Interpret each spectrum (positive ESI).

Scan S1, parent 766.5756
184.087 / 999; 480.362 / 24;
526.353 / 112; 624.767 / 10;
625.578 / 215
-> Tentatively the lipid PC 36:3 (C44H82NO8P, [M+H-H2O]+). This scan alone may not settle the call. (p = 0.60). Retention time: 19.6 min.

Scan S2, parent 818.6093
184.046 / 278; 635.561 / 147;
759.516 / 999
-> Tentative composition C48H85NO7P+. This scan alone may not settle the call. Retention time: 19.7 min.

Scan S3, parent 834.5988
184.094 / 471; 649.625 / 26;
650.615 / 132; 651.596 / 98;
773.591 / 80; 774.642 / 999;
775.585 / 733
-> Tentative composition C48H85NO8P+. This scan alone may not settle the call. Retention time: 19.8 min.

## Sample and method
MS platform: LTQ Velos ETD
Study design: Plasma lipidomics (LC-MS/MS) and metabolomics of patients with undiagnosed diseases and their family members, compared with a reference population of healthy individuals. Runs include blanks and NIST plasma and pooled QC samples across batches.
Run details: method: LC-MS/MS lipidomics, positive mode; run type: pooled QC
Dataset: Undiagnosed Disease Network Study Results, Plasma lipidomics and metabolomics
